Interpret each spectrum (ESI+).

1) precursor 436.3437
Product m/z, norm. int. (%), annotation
57.070, 8, C4H9+
62.068, 6, 
71.086, 12, C5H11+
95.938, 8, 
149.023, 100, C8H5O3+
167.034, 13, C8H7O4+
203.217, 8, 
310.865, 9, 
314.303, 8, 
386.419, 9, 
Call: C26H46NO4+; most likely C26H42O4 as [M+NH4]+. No structure assigned. It comes off at 0.5 min.
Candidates for C26H42O4 [M+NH4]+, with the chance of each: 0.11 Dinonyl phthalate, CCCCCCCCCOC(=O)c1ccccc1C(=O)OCCCCCCCCC; 0.05 Octyl decyl phthalate, CCCCCCCCCCOC(=O)c1ccccc1C(=O)OCCCCCCCC; 0.04 1-O-heptyl 2-O-undecyl benzene-1,2-dicarboxylate, CCCCCCCCCCCOC(=O)c1ccccc1C(=O)OCCCCCCC; 0.03 bis(2-ethylheptyl) benzene-1,2-dicarboxylate, CCCCCC(CC)COC(=O)c1ccccc1C(=O)OCC(CC)CCCCC; 0.77 none of these

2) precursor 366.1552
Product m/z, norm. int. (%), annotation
151.099, 2, 
191.094, 11, C11H13NO2+•
206.118, 100, C12H16NO2+
207.121, 14, 
322.165, 3, 
Call: Best ion formula, uncertain: C18H24NO7+. It comes off at 1.7 min.

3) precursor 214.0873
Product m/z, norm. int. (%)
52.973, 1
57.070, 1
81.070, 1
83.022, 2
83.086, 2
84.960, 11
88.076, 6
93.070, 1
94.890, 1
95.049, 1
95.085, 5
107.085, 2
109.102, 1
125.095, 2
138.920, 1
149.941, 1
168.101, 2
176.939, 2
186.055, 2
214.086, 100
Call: Losses from the precursor: C2H4 to 186.055. By mass alone: 93.070 C7H9+, 88.076 C4H10NO+, 81.070 C6H9+, 57.070 C4H9+. It comes off at 1.5 min.

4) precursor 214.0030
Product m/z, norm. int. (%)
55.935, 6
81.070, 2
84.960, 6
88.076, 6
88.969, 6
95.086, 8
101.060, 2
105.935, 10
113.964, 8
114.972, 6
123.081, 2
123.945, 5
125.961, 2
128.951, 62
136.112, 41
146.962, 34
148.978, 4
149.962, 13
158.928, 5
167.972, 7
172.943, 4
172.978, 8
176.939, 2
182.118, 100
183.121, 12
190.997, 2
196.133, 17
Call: Likely inorganic or metal-containing ion. It comes off at 0.3 min.

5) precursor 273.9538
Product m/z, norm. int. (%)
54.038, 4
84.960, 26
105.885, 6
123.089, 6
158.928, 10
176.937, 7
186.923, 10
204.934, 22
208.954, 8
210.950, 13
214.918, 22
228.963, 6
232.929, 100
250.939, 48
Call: Likely inorganic or metal-containing ion. It comes off at 1.5 min.

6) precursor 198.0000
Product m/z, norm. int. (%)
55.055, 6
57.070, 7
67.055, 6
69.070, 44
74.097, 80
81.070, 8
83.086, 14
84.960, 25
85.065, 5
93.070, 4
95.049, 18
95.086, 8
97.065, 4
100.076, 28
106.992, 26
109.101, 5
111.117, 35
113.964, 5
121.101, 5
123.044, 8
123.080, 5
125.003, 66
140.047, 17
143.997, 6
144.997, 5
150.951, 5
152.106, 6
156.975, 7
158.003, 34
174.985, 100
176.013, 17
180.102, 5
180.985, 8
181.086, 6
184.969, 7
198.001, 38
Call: No annotation. It comes off at 0.3 min.

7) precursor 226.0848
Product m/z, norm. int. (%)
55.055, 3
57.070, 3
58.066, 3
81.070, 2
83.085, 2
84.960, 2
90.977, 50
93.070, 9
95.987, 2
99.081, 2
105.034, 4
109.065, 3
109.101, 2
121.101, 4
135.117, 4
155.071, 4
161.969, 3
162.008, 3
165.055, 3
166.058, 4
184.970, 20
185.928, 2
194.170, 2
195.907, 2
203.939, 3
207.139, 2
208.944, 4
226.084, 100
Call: By mass alone: 155.071 C8H11O3+, 109.065 C7H9O+, 93.070 C7H9+, 58.066 C3H8N+, 57.070 C4H9+, 55.055 C4H7+. It comes off at 1.0 min.

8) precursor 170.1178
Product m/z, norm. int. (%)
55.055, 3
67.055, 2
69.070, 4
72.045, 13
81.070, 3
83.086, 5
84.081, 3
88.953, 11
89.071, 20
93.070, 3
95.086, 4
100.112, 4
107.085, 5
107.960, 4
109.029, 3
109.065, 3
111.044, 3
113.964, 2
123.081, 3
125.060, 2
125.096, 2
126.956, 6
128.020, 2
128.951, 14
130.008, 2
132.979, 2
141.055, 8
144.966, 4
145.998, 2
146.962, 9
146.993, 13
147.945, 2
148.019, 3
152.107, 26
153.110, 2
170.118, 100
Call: Best ion formula, uncertain: C9H16NO2+. It comes off at 0.3 min.

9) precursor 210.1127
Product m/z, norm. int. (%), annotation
59.050, 10, C3H7O+
70.065, 7, C4H8N+
80.948, 2, 
84.960, 12, 
87.044, 12, C4H7O2+
95.086, 4, C7H11+
105.034, 51, C7H5O+
118.050, 5, C4H8NO3+ (C7H8 lost)
145.000, 2, 
149.060, 100, C9H9O2+ (C2H7NO lost)
150.066, 11, 
152.007, 4, 
152.071, 27, C8H10NO2+ (C3H6O lost)
168.077, 22, 
175.097, 2, 
178.086, 4, 
186.965, 2, 
192.102, 2, 
210.113, 33, C11H16NO3+ precursor
Call: C11H16NO3+; most likely C11H15NO3 as [M+H]+. No structure assigned. It comes off at 1.8 min.

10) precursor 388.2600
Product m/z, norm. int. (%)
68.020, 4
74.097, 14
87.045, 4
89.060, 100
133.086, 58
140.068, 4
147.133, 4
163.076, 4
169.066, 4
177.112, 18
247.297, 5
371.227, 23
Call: Tentative formulas, best first: C20H39NO4P+ (score 0.16, explains 66%). By mass alone: 133.086 C6H13O3+, 89.060 C4H9O2+, 74.097 C4H12N+. Possible markers: 133.086 (polyethylene glycol unit), 89.060 (polyethylene glycol unit). It comes off at 1.8 min.

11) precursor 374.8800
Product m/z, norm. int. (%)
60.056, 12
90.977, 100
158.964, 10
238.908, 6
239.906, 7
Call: Likely inorganic or metal-containing ion. It comes off at 0.3 min.

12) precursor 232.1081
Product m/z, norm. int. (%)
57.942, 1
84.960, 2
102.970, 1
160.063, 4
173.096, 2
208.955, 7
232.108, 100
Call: Best ion formula, uncertain: C12H14N3O2+. It comes off at 1.8 min.

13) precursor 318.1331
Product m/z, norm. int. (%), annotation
80.003, 5, 
91.878, 5, 
142.854, 6, 
162.880, 5, 
163.099, 33, C10H13NO+•
201.077, 7, 
202.162, 5, 
211.959, 6, 
215.244, 5, 
226.944, 7, 
244.097, 6, C14H14NO3+ (C3H6O2 lost)
272.092, 59, C15H14NO4+ (C2H6O lost)
274.106, 6, C15H16NO4+ (C2H4O lost)
290.101, 73, C15H16NO5+ (C2H4 lost)
291.104, 9, 
318.134, 100, C17H20NO5+ precursor
Call: C17H20NO5+; most likely C17H19NO5 as [M+H]+. No structure assigned. It comes off at 1.5 min.

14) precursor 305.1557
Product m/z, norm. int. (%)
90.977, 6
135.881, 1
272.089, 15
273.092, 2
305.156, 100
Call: Best ion formula, uncertain: C12H26NaO7+. Another ion of the same compound would help confirm this. It comes off at 1.6 min.

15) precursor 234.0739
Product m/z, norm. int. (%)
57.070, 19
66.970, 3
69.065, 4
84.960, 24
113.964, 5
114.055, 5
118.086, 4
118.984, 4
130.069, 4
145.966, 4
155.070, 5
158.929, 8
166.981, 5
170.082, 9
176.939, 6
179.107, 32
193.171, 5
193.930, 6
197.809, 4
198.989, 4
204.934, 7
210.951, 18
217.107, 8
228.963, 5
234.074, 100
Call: Best ion formula, uncertain: C10H13NNaO4+. Another ion of the same compound would help confirm this. It comes off at 0.5 min.

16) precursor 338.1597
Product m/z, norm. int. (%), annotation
89.024, 8, C3H5O3+
117.055, 14, C5H9O3+
160.112, 100, C11H14N+
161.116, 13, 
178.123, 45, C11H16NO+
179.127, 7, 
206.118, 23, C12H16NO2+
230.118, 7, C14H16NO2+
258.148, 14, C16H20NO2+ (CH4O4 lost)
276.159, 91, C16H22NO3+ (CH2O3 lost)
277.162, 17, 
294.170, 40, C16H24NO4+ (CO2 lost)
295.173, 6, 
338.160, 47, C17H24NO6+ precursor
Call: C17H24NO6+; most likely C17H23NO6 as [M+H]+. No structure assigned. It comes off at 0.7 min.

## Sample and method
Organism: Homo sapiens
Acquired on: Q Exactive
Sample: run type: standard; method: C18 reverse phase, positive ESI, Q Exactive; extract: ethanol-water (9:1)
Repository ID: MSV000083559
